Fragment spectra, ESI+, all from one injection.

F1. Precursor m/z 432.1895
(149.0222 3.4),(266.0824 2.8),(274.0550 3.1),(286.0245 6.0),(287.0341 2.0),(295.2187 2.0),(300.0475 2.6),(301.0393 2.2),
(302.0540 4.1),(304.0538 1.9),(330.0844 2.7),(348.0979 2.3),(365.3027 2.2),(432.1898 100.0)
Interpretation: Ion formula probably C23H27N3NaO4+. Observed at 30.0 min.

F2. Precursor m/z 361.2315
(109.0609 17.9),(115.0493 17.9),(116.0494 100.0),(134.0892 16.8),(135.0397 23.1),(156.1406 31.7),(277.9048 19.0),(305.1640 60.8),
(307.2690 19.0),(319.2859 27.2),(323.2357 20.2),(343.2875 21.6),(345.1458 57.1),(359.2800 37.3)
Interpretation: Fragments with one fitting formula: 116.0494 C8H6N+, 115.0493 C4H7N2O2+. No formula scored well. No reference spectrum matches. Observed at 29.9 min.

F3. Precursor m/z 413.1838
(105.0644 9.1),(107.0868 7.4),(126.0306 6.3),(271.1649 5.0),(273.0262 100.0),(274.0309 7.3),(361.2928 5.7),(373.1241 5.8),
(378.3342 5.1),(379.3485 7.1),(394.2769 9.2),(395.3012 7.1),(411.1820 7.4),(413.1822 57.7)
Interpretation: [M+Na]+ of C22H31O4P; best candidate, uncertain: Isodecyl diphenyl phosphate, CC(C)CCCCCCCOP(=O)(Oc1ccccc1)Oc1ccccc1. Confidence 0.56. Observed at 29.6 min.
Chance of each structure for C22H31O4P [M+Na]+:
  56% Isodecyl diphenyl phosphate, CC(C)CCCCCCCOP(=O)(Oc1ccccc1)Oc1ccccc1
  44% other
Assigned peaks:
  273.0262 C12H11NaO4P+
  413.1822 C22H31NaO4P+ (precursor)

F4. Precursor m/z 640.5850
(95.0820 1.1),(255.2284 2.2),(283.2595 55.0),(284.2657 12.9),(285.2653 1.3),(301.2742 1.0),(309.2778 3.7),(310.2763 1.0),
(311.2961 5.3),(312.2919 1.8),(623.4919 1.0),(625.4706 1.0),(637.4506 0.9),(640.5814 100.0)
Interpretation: Ion formula probably C39H78NO5+. This scan alone may not settle the call. Observed at 30.3 min.

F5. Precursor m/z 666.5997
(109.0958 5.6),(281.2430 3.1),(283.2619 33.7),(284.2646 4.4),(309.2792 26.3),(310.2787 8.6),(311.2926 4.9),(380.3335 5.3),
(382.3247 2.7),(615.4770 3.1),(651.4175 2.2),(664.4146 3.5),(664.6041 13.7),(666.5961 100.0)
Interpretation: C41H80NO5+; most likely C41H76O5 as [M+NH4]+. No structure assigned. Confidence 0.75. Observed at 30.4 min.
Assigned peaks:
  283.2619 C18H35O2+
  309.2792 C20H37O2+
  311.2926 C20H39O2+
  666.5961 C41H80NO5+ (precursor)

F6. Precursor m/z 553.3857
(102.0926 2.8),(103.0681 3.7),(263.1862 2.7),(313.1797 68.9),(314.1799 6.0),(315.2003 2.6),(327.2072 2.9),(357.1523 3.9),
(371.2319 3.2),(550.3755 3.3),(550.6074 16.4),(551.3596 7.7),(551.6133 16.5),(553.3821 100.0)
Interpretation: Tentatively vitamin e succinate, Cc1c(C)c2c(c(C)c1OC(=O)CCC(=O)O)CCC(C)(CCCC(C)CCCC(C)CCCC(C)C)O2 or a related isomer (C33H54O5, [M+Na]+). Likely class: Prenol lipids. Confidence 0.61. Observed at 29.9 min.
Chance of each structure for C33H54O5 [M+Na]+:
  61% vitamin e succinate, Cc1c(C)c2c(c(C)c1OC(=O)CCC(=O)O)CCC(C)(CCCC(C)CCCC(C)CCCC(C)C)O2
  9% CC(=O)Oc1c(C)c(C)c2c(c1C)CC(OC(C)=O)C(C)(CCCC(C)CCCC(C)CCCC(C)C)O2
  4% CC(=O)OCC(=O)Oc1c(C)c(C)c2c(c1C)CCC(C)(CCCC(C)CCCC(C)CCCC(C)C)O2
  26% other
Assigned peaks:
  313.1797 C20H25O3+
  553.3821 C33H54NaO5+ (precursor)

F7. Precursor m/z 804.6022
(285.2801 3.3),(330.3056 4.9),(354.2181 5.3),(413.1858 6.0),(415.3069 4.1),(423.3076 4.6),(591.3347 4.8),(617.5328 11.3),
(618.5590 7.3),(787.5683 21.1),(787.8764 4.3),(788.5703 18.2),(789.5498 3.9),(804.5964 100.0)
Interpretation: Ion formula probably C40H86NO14+. This scan alone may not settle the call. Observed at 29.8 min.

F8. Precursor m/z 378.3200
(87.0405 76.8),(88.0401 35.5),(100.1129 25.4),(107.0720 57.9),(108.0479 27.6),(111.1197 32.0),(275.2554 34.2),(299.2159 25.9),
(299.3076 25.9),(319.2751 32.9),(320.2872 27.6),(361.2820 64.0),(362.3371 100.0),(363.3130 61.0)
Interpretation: Fragments with one fitting formula: 88.0401 C3H6NO2+. No formula scored well. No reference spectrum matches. Observed at 30.4 min.

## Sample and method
Organism or sample type: Bacteria (unidentified marine isolate)
MS platform: micrOTOF-Q II
Preparation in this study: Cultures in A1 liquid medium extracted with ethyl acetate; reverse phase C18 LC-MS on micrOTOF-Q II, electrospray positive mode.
Medium: A1 liquid medium
Extract: ethyl acetate
Material: bacterial culture extract
Insecticidal activity class: C
Method: C18 reverse phase, ESI positive, micrOTOF-Q II
Data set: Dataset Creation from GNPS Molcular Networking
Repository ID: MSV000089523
